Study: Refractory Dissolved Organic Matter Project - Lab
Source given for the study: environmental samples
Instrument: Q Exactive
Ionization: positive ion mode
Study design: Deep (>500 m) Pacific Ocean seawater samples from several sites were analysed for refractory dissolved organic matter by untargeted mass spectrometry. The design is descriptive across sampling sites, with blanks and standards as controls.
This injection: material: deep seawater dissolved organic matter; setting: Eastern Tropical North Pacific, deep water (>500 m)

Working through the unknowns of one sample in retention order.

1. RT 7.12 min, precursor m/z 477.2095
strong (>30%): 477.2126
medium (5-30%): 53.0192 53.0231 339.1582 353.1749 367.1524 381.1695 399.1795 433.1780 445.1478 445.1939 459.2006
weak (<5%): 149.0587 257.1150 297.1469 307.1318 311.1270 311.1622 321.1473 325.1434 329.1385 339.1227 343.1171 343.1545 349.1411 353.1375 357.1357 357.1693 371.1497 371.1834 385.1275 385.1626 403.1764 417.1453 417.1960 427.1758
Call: Ion formula C25H33O9+; adduct and structure open. A better scan would help confirm this.

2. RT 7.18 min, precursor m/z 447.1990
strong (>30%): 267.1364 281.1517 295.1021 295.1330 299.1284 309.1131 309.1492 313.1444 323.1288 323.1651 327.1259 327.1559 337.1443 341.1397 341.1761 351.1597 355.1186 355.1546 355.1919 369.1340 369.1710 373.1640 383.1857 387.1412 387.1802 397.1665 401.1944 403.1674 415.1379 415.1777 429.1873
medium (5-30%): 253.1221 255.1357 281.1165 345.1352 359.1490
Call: Ion formula probably C24H31O8+. A better scan would help confirm this.

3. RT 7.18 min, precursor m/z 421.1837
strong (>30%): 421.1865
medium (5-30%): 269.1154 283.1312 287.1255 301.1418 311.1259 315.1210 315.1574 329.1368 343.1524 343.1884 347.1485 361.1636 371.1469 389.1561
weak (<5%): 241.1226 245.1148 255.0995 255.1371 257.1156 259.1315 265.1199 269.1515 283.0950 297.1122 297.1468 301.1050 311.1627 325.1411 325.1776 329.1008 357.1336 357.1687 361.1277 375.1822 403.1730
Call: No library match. No confident formula. Mass differences fit H2O to 403.1730, CH4O to 389.1561, C6H10O5 to 259.1315.

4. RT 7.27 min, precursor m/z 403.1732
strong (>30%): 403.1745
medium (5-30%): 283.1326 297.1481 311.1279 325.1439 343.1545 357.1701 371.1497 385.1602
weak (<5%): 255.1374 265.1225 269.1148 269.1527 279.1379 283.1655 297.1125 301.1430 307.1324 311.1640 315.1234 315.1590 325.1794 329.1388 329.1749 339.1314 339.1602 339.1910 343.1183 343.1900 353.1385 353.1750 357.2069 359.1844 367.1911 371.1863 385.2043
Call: Likely metal adduct ion.

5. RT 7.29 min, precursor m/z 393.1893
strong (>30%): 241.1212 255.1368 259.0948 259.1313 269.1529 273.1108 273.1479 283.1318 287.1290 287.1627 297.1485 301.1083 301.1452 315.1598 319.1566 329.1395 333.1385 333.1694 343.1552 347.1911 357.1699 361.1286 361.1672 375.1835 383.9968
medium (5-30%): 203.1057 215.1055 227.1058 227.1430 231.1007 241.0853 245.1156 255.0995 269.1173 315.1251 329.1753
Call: Ion formula C21H29O7+; adduct and structure open. A better scan would help confirm this.

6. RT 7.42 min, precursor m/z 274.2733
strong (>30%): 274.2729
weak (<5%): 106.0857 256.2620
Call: Ion formula C16H36NO2+; adduct and structure open. A better scan would help confirm this.
Peak assignments: 274.2729 precursor; 256.2620 C16H34NO+; 106.0857 C4H12NO2+
Structure candidates, most likely first: Palmitic acid, CCCCCCCCCCCCCCCC(=O)O as [M+NH4]+: 0.09; Lauryldiethanolamine, CCCCCCCCCCCCN(CCO)CCO as [M+H]+: 0.04; other: 0.87

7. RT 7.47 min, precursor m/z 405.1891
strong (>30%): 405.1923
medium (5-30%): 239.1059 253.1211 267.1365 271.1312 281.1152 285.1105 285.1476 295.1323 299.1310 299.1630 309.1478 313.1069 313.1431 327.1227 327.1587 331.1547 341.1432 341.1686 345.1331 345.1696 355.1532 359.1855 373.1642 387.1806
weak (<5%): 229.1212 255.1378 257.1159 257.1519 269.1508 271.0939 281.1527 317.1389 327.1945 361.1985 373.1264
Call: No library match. Candidate ion formulas, none certain: C22H29O7+ 0.88. The first would be C22H28O7 as [M+H]+. Under C22H29O7+: fragments: 373.1642 C21H25O6+, 361.1985 C21H29O5+, 355.1532 C21H23O5+, 345.1696 C20H25O5+, 345.1331 C19H21O6+, 327.1945 C21H27O3+, 327.1587 C20H23O4+, 327.1227 C19H19O5+, 313.1431 C19H21O4+, 309.1478 C20H21O3+, 299.1630 C19H23O3+, 295.1323 C19H19O3+, 285.1476 C18H21O3+, 285.1105 C17H17O4+, 281.1527 C19H21O2+, 271.1312 C17H19O3+, 267.1365 C18H19O2+, 257.1519 C17H21O2+, 257.1159 C16H17O3+, 255.1378 C17H19O2+, 253.1211 C17H17O2+, 239.1059 C16H15O2+, 229.1212 C15H17O2+. Mass differences fit CO2 to 361.1985.

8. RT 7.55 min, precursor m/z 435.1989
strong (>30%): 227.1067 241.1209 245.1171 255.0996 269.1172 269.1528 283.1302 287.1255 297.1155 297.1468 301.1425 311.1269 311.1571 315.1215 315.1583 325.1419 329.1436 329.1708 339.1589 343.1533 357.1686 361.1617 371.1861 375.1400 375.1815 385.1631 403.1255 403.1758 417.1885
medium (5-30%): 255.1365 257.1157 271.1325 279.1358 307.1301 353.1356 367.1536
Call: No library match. No confident formula. Mass differences fit H2O to 417.1885, C6H12O6 to 255.1365.

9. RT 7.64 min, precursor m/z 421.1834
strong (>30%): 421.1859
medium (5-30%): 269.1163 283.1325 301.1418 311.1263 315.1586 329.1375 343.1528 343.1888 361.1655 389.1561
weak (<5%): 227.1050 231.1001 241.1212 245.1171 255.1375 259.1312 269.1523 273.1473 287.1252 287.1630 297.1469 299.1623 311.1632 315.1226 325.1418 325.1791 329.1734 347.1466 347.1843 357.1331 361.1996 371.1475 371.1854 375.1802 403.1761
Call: C22H29O8+; most likely C22H28O8 as [M+H]+. No structure assigned.
Peak assignments: 421.1859 precursor; 375.1802 C21H27O6+; 371.1475 C21H23O6+; 357.1331 C20H21O6+; 347.1843 C20H27O5+; 347.1466 C19H23O6+; 343.1888 C21H27O4+; 343.1528 C20H23O5+; 329.1734 C20H25O4+; 329.1375 C19H21O5+; 325.1791 C21H25O3+; 325.1418 C20H21O4+; 315.1586 C19H23O4+; 315.1226 C18H19O5+; 311.1632 C20H23O3+; 311.1263 C19H19O4+; 301.1418 C18H21O4+; 299.1623 C19H23O3+; 297.1469 C19H21O3+; 287.1630 C18H23O3+; 283.1325 C18H19O3+; 273.1473 C17H21O3+; 269.1523 C18H21O2+; 269.1163 C17H17O3+; 259.1312 C16H19O3+; 255.1375 C17H19O2+; 245.1171 C15H17O3+; 241.1212 C16H17O2+; 231.1001 C14H15O3+; 227.1050 C15H15O2+

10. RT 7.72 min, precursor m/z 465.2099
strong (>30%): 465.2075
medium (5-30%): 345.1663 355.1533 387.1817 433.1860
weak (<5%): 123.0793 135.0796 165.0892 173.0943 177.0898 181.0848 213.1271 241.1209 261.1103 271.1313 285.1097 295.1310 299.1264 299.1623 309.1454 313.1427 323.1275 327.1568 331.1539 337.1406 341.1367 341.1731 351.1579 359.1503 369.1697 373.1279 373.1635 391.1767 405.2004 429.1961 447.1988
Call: Ion formula probably C24H33O9+. A better scan would help confirm this.
Peak assignments: 465.2075 precursor; 447.1988 C24H31O8+; 373.1635 C21H25O6+; 355.1533 C21H23O5+; 351.1579 C22H23O4+; 341.1731 C21H25O4+; 337.1406 C21H21O4+; 331.1539 C19H23O5+; 327.1568 C20H23O4+; 313.1427 C19H21O4+; 299.1623 C19H23O3+; 299.1264 C18H19O4+; 285.1097 C17H17O4+; 271.1313 C17H19O3+; 261.1103 C15H17O4+; 241.1209 C16H17O2+; 213.1271 C15H17O+; 181.0848 C10H13O3+; 177.0898 C11H13O2+; 135.0796 C9H11O+; 123.0793 C8H11O+
Structure candidates for C24H32O9 [M+H]+, most likely first: CCCC(=O)OC1C(=O)OC2CC3C(C)=CC(=O)C(O)C3(C)C3C4(O)OCC23C1C(C)C4O: 0.11; CC1=CC(=O)C(O)C2(C)C1CC1OC(=O)C(OC(=O)C(C)C)C3C4(C)OCC13C2C(O)C4O: 0.06; other: 0.83

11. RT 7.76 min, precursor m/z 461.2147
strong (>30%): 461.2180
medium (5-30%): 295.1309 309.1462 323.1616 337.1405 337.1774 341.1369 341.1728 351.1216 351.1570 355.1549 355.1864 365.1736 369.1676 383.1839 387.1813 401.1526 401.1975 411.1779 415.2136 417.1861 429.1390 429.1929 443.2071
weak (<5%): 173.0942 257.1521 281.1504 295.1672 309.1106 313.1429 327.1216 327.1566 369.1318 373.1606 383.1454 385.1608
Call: Ion formula probably C25H33O8+. A better scan would help confirm this.

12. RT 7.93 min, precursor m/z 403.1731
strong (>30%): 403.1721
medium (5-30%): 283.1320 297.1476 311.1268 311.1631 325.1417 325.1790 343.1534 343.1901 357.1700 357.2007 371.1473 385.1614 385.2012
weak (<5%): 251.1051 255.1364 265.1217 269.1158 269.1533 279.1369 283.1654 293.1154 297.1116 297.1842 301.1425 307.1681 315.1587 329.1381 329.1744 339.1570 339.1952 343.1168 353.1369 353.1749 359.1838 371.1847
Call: C22H27O7+; most likely C22H26O7 as [M+H]+. No structure assigned.
Peak assignments: 403.1721 precursor; 385.1614 C22H25O6+; 371.1473 C21H23O6+; 359.1838 C21H27O5+; 353.1369 C21H21O5+; 343.1534 C20H23O5+; 343.1168 C19H19O6+; 339.1570 C21H23O4+; 329.1744 C20H25O4+; 329.1381 C19H21O5+; 325.1790 C21H25O3+; 325.1417 C20H21O4+; 315.1587 C19H23O4+; 311.1631 C20H23O3+; 311.1268 C19H19O4+; 307.1681 C21H23O2+; 301.1425 C18H21O4+; 297.1842 C20H25O2+; 297.1476 C19H21O3+; 297.1116 C18H17O4+; 293.1154 C19H17O3+; 283.1320 C18H19O3+; 279.1369 C19H19O2+; 269.1533 C18H21O2+; 269.1158 C17H17O3+; 265.1217 C18H17O2+; 255.1364 C17H19O2+; 251.1051 C17H15O2+

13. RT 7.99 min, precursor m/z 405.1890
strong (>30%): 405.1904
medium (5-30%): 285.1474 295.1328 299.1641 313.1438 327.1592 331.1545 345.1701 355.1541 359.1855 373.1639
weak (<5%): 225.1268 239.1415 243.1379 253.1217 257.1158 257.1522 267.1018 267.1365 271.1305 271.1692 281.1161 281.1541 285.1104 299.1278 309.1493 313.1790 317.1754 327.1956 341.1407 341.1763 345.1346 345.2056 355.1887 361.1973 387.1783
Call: C22H29O7+; most likely C22H28O7 as [M+H]+. No structure assigned.

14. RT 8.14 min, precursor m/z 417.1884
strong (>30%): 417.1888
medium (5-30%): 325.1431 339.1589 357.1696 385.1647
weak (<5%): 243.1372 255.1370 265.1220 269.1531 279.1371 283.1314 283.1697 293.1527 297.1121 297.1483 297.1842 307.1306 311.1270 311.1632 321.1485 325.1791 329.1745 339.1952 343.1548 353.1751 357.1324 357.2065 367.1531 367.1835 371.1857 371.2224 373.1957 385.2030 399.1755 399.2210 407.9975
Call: Ion formula probably C23H29O7+. May be an in-source fragment.
Peak assignments: 417.1888 precursor; 367.1531 C22H23O5+; 357.1696 C21H25O5+; 357.1324 C20H21O6+; 339.1952 C22H27O3+; 339.1589 C21H23O4+; 329.1745 C20H25O4+; 325.1791 C21H25O3+; 325.1431 C20H21O4+; 321.1485 C21H21O3+; 311.1632 C20H23O3+; 311.1270 C19H19O4+; 307.1306 C20H19O3+; 297.1842 C20H25O2+; 297.1483 C19H21O3+; 297.1121 C18H17O4+; 293.1527 C20H21O2+; 283.1314 C18H19O3+; 279.1371 C19H19O2+; 269.1531 C18H21O2+; 265.1220 C18H17O2+; 255.1370 C17H19O2+; 243.1372 C16H19O2+

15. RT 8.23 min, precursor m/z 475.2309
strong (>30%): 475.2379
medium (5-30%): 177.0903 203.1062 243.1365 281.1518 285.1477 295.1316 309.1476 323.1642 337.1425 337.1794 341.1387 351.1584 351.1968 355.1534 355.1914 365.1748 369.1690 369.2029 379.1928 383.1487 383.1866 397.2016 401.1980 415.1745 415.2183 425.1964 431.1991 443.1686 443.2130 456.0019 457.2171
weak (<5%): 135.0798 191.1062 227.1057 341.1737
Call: Ion formula probably C26H35O8+.

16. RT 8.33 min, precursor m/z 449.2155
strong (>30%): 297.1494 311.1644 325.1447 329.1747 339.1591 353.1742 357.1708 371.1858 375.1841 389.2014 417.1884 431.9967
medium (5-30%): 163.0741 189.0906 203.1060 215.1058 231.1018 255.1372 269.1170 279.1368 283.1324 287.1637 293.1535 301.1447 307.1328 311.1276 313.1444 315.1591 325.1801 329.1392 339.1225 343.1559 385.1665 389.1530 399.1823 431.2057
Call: C24H33O8+; most likely C24H32O8 as [M+H]+. No structure assigned.
